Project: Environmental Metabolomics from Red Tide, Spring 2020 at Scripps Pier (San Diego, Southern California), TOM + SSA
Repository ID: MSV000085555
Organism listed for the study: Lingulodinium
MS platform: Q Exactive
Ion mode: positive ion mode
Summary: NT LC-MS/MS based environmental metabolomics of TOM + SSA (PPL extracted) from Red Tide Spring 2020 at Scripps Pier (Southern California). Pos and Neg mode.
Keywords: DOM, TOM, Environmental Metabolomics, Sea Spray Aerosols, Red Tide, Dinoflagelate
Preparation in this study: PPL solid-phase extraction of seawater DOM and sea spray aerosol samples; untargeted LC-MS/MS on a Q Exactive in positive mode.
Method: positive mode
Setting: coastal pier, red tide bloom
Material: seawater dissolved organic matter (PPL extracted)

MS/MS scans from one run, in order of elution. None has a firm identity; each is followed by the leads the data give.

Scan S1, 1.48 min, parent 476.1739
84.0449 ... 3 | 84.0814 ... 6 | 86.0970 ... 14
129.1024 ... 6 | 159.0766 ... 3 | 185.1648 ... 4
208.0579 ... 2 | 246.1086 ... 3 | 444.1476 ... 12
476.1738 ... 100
Tentative composition C18H31NNaO12+.
Annotated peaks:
  476.1738 C18H31NNaO12+ precursor
  444.1476 C17H27NNaO11+ loss of CH4O
  208.0579 C8H11NNaO4+
  86.0970 C5H12N+
  84.0814 C5H10N+
  84.0449 C4H6NO+

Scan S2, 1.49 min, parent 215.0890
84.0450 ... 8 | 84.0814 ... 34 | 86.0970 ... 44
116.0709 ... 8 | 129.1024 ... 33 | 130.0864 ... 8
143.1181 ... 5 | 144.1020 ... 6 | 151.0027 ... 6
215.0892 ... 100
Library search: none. No confident formula. By mass alone: 84.0814 C5H10N+, 84.0450 C4H6NO+.

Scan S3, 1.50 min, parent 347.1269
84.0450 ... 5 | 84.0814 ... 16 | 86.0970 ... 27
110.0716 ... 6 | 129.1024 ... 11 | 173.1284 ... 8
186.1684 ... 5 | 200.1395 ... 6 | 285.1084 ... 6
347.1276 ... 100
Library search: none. Tentative formulas, best first: C14H23N2O6S+, score 0.42. By mass alone: 173.1284 C8H17N2O2+, 129.1024 C6H13N2O+, 110.0716 C5H8N3+, 86.0970 C5H12N+, 84.0814 C5H10N+, 84.0450 C4H6NO+.

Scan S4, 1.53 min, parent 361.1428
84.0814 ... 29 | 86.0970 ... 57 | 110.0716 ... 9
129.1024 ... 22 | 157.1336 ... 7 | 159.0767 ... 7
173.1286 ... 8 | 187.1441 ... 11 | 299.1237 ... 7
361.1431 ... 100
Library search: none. Tentative formulas, best first: C15H25N2O6S+, score 0.50. By mass alone: 173.1286 C8H17N2O2+, 159.0767 C6H11N2O3+, 157.1336 C8H17N2O+, 129.1024 C6H13N2O+, 110.0716 C5H8N3+, 86.0970 C5H12N+, 84.0814 C5H10N+.

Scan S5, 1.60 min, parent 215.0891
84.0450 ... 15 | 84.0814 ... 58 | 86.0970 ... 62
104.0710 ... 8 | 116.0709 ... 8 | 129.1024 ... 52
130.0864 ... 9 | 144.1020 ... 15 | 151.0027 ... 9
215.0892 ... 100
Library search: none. No confident formula. By mass alone: 104.0710 C4H10NO2+, 84.0814 C5H10N+, 84.0450 C4H6NO+.

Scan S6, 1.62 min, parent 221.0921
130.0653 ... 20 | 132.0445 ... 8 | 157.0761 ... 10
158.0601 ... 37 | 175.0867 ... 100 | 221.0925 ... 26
Tentatively Oxindolylalanine, NC(CC1C(=O)Nc2ccccc21)C(=O)O (C11H12N2O3, [M+H]+). Class: Indoles and derivatives.
Structure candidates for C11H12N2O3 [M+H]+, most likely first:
  64% Oxindolylalanine, NC(CC1C(=O)Nc2ccccc21)C(=O)O
  4% O=C(O)C1CC2c3ccccc3NOC2N1
  4% 2-(3-amino-2-oxo-3,4-dihydro-1H-quinolin-4-yl)acetic acid, NC1C(=O)Nc2ccccc2C1CC(=O)O
  3% O=C(O)C1CC2(O)c3ccccc3NC2N1
  25% other
Annotated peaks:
  221.0925 C11H13N2O3+ precursor
  175.0867 C10H11N2O+ loss of CH2O2
  158.0601 C10H8NO+ loss of CH5NO2
  157.0761 C10H9N2+ loss of CH2O2 + H2O
  132.0445 C8H6NO+ loss of C3H7NO2
  130.0653 C9H8N+ loss of C2H5NO3

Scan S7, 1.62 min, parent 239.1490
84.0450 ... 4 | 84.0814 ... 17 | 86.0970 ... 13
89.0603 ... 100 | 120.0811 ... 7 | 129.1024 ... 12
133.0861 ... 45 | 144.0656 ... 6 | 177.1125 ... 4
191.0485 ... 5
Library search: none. No confident formula. By mass alone: 133.0861 C6H13O3+, 129.1024 C6H13N2O+, 89.0603 C4H9O2+, 86.0970 C5H12N+, 84.0814 C5H10N+.

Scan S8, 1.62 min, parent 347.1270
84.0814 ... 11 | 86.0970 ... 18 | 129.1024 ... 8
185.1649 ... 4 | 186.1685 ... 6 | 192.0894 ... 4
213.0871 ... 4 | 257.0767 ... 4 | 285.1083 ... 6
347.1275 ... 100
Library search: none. Tentative formulas, best first: C14H23N2O6S+, score 0.68. Top candidate: [M+H]+ of C14H22N2O6S. Assuming C14H23N2O6S+: assigned ions: 285.1083 C12H17N2O6+, 257.0767 C10H13N2O6+, 213.0871 C9H13N2O4+, 185.1649 C10H21N2O+, 129.1024 C6H13N2O+, 86.0970 C5H12N+, 84.0814 C5H10N+.

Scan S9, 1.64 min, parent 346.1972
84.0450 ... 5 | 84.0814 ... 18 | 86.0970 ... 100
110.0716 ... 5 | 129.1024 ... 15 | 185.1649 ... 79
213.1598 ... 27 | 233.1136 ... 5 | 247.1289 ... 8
Likely formula C15H27N3O6 ([M+H]+, ion C15H28N3O6+).
Structure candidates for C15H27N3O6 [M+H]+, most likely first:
  30% Leu-Val-Asp, CC(C)CC(N)C(=O)NC(C(=O)NC(CC(=O)O)C(=O)O)C(C)C
  10% Ile-Val-Asp, CCC(C)C(N)C(=O)NC(C(=O)NC(CC(=O)O)C(=O)O)C(C)C
  60% other
Annotated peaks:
  247.1289 C10H19N2O5+ loss of C5H9NO
  233.1136 C9H17N2O5+
  213.1598 C11H21N2O2+
  185.1649 C10H21N2O+
  129.1024 C6H13N2O+
  110.0716 C5H8N3+
  86.0970 C5H12N+
  84.0814 C5H10N+
  84.0450 C4H6NO+

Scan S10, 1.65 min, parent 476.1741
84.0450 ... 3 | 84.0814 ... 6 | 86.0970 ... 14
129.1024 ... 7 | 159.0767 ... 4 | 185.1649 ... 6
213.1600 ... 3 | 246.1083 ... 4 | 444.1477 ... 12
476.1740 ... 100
Tentative composition C18H31NNaO12+.
Annotated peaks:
  476.1740 C18H31NNaO12+ precursor
  444.1477 C17H27NNaO11+ loss of CH4O
  86.0970 C5H12N+
  84.0814 C5H10N+
  84.0450 C4H6NO+

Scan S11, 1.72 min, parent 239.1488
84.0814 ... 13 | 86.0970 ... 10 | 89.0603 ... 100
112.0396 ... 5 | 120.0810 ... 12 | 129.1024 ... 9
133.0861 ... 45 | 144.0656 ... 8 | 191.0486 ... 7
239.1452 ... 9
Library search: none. No confident formula. By mass alone: 133.0861 C6H13O3+, 129.1024 C6H13N2O+, 112.0396 C5H6NO2+, 89.0603 C4H9O2+, 86.0970 C5H12N+, 84.0814 C5H10N+.

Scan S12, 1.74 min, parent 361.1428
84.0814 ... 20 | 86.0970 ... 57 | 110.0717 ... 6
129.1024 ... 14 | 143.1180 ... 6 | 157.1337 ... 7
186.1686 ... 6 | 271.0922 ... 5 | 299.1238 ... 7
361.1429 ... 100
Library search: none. Tentative formulas, best first: C15H25N2O6S+, score 0.37. By mass alone: 157.1337 C8H17N2O+, 143.1180 C7H15N2O+, 129.1024 C6H13N2O+, 110.0717 C5H8N3+, 86.0970 C5H12N+, 84.0814 C5H10N+.

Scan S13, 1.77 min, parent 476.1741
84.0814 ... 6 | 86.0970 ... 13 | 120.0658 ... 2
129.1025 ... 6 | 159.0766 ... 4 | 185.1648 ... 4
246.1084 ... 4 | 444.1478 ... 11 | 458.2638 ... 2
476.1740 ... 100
Tentative composition C18H31NNaO12+.
Annotated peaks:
  476.1740 C18H31NNaO12+ precursor
  444.1478 C17H27NNaO11+ loss of CH4O
  86.0970 C5H12N+
  84.0814 C5H10N+

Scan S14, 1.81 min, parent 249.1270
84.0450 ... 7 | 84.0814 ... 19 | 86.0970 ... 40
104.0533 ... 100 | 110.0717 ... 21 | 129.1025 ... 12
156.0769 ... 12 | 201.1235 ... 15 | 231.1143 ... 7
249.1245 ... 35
[M+H]+ of C10H20N2O3S; a weak lead is met-val, CSCCC(N)C(=O)NC(C(=O)O)C(C)C or something close to it. Class: Carboxylic acids and derivatives.
Structure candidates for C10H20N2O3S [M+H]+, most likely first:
  44% met-val, CSCCC(N)C(=O)NC(C(=O)O)C(C)C
  56% other
Annotated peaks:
  249.1245 C10H21N2O3S+ precursor
  201.1235 C9H17N2O3+ loss of CH4S
  129.1025 C6H13N2O+
  104.0533 C4H10NS+
  86.0970 C5H12N+
  84.0814 C5H10N+
  84.0450 C4H6NO+

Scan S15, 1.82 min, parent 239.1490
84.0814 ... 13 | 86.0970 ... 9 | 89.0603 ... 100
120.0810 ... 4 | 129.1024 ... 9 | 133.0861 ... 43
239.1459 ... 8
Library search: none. No confident formula. By mass alone: 133.0861 C6H13O3+, 129.1024 C6H13N2O+, 89.0603 C4H9O2+, 86.0970 C5H12N+, 84.0814 C5H10N+.

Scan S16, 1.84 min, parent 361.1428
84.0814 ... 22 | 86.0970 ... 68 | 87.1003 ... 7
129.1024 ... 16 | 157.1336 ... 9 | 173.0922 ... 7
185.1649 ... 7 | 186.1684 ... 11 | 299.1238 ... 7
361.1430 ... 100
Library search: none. Tentative formulas, best first: C15H25N2O6S+, score 0.32. By mass alone: 173.0922 C7H13N2O3+, 157.1336 C8H17N2O+, 129.1024 C6H13N2O+, 86.0970 C5H12N+, 84.0814 C5H10N+.

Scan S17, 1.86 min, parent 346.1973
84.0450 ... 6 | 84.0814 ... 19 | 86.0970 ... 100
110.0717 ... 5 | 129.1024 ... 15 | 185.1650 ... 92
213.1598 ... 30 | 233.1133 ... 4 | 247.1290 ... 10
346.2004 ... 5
Likely formula C15H27N3O6 ([M+H]+, ion C15H28N3O6+).
Structure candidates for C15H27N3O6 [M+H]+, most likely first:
  30% Leu-Val-Asp, CC(C)CC(N)C(=O)NC(C(=O)NC(CC(=O)O)C(=O)O)C(C)C
  10% Ile-Val-Asp, CCC(C)C(N)C(=O)NC(C(=O)NC(CC(=O)O)C(=O)O)C(C)C
  60% other
Annotated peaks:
  346.2004 C15H28N3O6+ precursor
  247.1290 C10H19N2O5+ loss of C5H9NO
  233.1133 C9H17N2O5+
  213.1598 C11H21N2O2+
  185.1650 C10H21N2O+
  129.1024 C6H13N2O+
  110.0717 C5H8N3+
  86.0970 C5H12N+
  84.0814 C5H10N+
  84.0450 C4H6NO+

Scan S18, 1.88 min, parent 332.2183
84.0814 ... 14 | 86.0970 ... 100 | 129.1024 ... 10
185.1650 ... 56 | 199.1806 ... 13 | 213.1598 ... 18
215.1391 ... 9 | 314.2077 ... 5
[M+H]+ of C15H29N3O5; a weak lead is Leu-Val-Thr, CC(C)CC(N)C(=O)NC(C(=O)NC(C(=O)O)C(C)O)C(C)C or something close to it.
Structure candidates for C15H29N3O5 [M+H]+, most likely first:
  9% Leu-Val-Thr, CC(C)CC(N)C(=O)NC(C(=O)NC(C(=O)O)C(C)O)C(C)C
  5% Val-Leu-Thr, CC(C)CC(NC(=O)C(N)C(C)C)C(=O)NC(C(=O)O)C(C)O
  4% Ile-Val-Thr, CCC(C)C(N)C(=O)NC(C(=O)NC(C(=O)O)C(C)O)C(C)C
  82% other
Annotated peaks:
  314.2077 C15H28N3O4+ loss of H2O
  215.1391 C10H19N2O3+
  213.1598 C11H21N2O2+
  199.1806 C11H23N2O+
  185.1650 C10H21N2O+
  129.1024 C6H13N2O+
  86.0970 C5H12N+
  84.0814 C5H10N+

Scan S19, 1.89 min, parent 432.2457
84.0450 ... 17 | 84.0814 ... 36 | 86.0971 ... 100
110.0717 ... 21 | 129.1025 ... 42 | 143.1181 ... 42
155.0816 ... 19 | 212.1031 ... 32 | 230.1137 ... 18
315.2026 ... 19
Tentative composition C18H34N5O7+.
Annotated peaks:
  315.2026 C14H27N4O4+
  230.1137 C9H16N3O4+
  212.1031 C9H14N3O3+
  155.0816 C7H11N2O2+
  143.1181 C7H15N2O+
  129.1025 C6H13N2O+
  110.0717 C5H8N3+
  86.0971 C5H12N+
  84.0814 C5H10N+
  84.0450 C4H6NO+

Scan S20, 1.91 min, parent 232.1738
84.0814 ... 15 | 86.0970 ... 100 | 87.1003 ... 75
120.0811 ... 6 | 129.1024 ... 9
[M+H]+ of C11H22N2O3; a weak lead is H-Ile-Val-OH, CCC(C)C(N)C(=O)NC(C(=O)O)C(C)C or something close to it. Class: Carboxylic acids and derivatives. The selected precursor is its M+1 isotope peak.

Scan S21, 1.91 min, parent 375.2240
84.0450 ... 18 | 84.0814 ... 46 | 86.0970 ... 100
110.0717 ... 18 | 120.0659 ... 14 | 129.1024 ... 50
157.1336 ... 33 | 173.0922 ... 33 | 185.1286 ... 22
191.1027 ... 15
Tentative composition C16H31N4O6+.
Structure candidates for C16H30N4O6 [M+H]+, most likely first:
  8% leucylaspartyllysine, CC(C)CC(N)C(=O)NC(CC(=O)O)C(=O)NC(CCCCN)C(=O)O
  3% CC(C)CC(N)C(=O)NC(C)C(=O)NC(C)C(=O)NC(C(=O)O)C(C)O (in silico)
  89% other
Annotated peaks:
  191.1027 C7H15N2O4+
  185.1286 C9H17N2O2+
  173.0922 C7H13N2O3+
  157.1336 C8H17N2O+
  129.1024 C6H13N2O+
  110.0717 C5H8N3+
  86.0970 C5H12N+
  84.0814 C5H10N+
  84.0450 C4H6NO+

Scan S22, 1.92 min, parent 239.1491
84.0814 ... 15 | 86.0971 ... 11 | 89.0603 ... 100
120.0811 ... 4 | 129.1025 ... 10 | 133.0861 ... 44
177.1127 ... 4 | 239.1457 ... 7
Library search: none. No confident formula. By mass alone: 133.0861 C6H13O3+, 129.1025 C6H13N2O+, 89.0603 C4H9O2+, 86.0971 C5H12N+, 84.0814 C5H10N+.

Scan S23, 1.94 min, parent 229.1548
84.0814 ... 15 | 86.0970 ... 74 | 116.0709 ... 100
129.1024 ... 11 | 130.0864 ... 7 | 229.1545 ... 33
[M+H]+ of C11H20N2O3; a weak lead is H-Ile-Pro-OH, CCC(C)C(N)C(=O)N1CCCC1C(=O)O or something close to it.
Structure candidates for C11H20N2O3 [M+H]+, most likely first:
  18% H-Ile-Pro-OH, CCC(C)C(N)C(=O)N1CCCC1C(=O)O
  14% Leucylproline, CC(C)CC(N)C(=O)N1CCCC1C(=O)O
  68% other
Annotated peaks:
  229.1545 C11H21N2O3+ precursor
  130.0864 C6H12NO2+ loss of C5H9NO
  129.1024 C6H13N2O+
  116.0709 C5H10NO2+
  86.0970 C5H12N+
  84.0814 C5H10N+

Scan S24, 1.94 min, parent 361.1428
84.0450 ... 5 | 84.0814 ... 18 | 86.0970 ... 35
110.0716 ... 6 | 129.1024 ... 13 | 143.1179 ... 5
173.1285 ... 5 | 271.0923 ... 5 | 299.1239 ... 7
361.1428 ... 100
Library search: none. Tentative formulas, best first: C15H25N2O6S+, score 0.53. Top candidate: [M+H]+ of C15H24N2O6S. Assuming C15H25N2O6S+: main product ions: 299.1239 C13H19N2O6+, 271.0923 C11H15N2O6+, 173.1285 C8H17N2O2+, 143.1179 C7H15N2O+, 129.1024 C6H13N2O+, 86.0970 C5H12N+, 84.0814 C5H10N+, 84.0450 C4H6NO+.

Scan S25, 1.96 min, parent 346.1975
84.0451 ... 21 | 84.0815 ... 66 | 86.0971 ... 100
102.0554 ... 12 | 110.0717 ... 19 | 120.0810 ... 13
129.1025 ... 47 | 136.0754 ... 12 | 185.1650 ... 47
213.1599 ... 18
Likely formula C15H27N3O6 ([M+H]+, ion C15H28N3O6+). This scan alone may not settle the call.
Structure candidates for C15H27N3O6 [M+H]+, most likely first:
  30% Leu-Val-Asp, CC(C)CC(N)C(=O)NC(C(=O)NC(CC(=O)O)C(=O)O)C(C)C
  8% Ile-Val-Asp, CCC(C)C(N)C(=O)NC(C(=O)NC(CC(=O)O)C(=O)O)C(C)C
  62% other
Annotated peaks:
  213.1599 C11H21N2O2+
  185.1650 C10H21N2O+
  136.0754 C8H10NO+
  129.1025 C6H13N2O+
  110.0717 C5H8N3+
  102.0554 C4H8NO2+
  86.0971 C5H12N+
  84.0815 C5H10N+
  84.0451 C4H6NO+

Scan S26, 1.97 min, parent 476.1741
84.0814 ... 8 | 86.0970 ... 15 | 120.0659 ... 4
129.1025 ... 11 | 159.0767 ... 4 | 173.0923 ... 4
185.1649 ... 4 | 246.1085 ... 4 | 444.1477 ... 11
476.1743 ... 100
Tentative composition C18H31NNaO12+.
Annotated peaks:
  476.1743 C18H31NNaO12+ precursor
  444.1477 C17H27NNaO11+ loss of CH4O
  86.0970 C5H12N+
  84.0814 C5H10N+

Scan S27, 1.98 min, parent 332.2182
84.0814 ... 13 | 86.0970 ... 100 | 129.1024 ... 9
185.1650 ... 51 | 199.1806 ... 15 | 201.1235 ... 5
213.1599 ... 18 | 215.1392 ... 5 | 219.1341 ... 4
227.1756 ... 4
[M+H]+ of C15H29N3O5; a weak lead is Leu-Val-Thr, CC(C)CC(N)C(=O)NC(C(=O)NC(C(=O)O)C(C)O)C(C)C or something close to it.
Structure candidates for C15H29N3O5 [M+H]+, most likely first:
  9% Leu-Val-Thr, CC(C)CC(N)C(=O)NC(C(=O)NC(C(=O)O)C(C)O)C(C)C
  5% Val-Leu-Thr, CC(C)CC(NC(=O)C(N)C(C)C)C(=O)NC(C(=O)O)C(C)O
  4% Ile-Val-Thr, CCC(C)C(N)C(=O)NC(C(=O)NC(C(=O)O)C(C)O)C(C)C
  82% other
Annotated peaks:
  227.1756 C12H23N2O2+
  219.1341 C9H19N2O4+
  215.1392 C10H19N2O3+
  213.1599 C11H21N2O2+
  201.1235 C9H17N2O3+
  199.1806 C11H23N2O+
  185.1650 C10H21N2O+
  129.1024 C6H13N2O+
  86.0970 C5H12N+
  84.0814 C5H10N+

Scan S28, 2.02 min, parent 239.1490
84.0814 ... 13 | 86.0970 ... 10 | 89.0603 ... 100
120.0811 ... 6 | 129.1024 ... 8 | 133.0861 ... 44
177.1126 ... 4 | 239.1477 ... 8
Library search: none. No confident formula. By mass alone: 133.0861 C6H13O3+, 129.1024 C6H13N2O+, 89.0603 C4H9O2+, 86.0970 C5H12N+, 84.0814 C5H10N+.

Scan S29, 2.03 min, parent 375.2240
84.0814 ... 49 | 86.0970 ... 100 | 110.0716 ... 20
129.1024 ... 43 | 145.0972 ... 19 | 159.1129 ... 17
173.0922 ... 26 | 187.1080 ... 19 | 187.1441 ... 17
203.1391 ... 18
Likely formula C16H30N4O6 ([M+H]+, ion C16H31N4O6+).
Structure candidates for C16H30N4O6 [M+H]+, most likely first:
  6% CC(C)CC(NC(=O)C(C)NC(=O)C(N)C(C)O)C(=O)NC(C)C(=O)O
  4% Lys-Ile-Asp, CCC(C)C(NC(=O)C(N)CCCCN)C(=O)NC(CC(=O)O)C(=O)O
  90% other
Annotated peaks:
  203.1391 C9H19N2O3+
  187.1441 C9H19N2O2+
  187.1080 C8H15N2O3+
  173.0922 C7H13N2O3+
  159.1129 C7H15N2O2+
  145.0972 C6H13N2O2+
  129.1024 C6H13N2O+
  110.0716 C5H8N3+
  86.0970 C5H12N+
  84.0814 C5H10N+

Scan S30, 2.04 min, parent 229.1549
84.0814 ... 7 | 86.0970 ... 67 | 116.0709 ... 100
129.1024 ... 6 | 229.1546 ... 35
[M+H]+ of C11H20N2O3; a weak lead is H-Ile-Pro-OH, CCC(C)C(N)C(=O)N1CCCC1C(=O)O or something close to it. Class: Carboxylic acids and derivatives.
Structure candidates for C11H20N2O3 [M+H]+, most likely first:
  18% H-Ile-Pro-OH, CCC(C)C(N)C(=O)N1CCCC1C(=O)O
  14% Leucylproline, CC(C)CC(N)C(=O)N1CCCC1C(=O)O
  68% other
Annotated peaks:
  229.1546 C11H21N2O3+ precursor
  129.1024 C6H13N2O+
  116.0709 C5H10NO2+
  86.0970 C5H12N+
  84.0814 C5H10N+
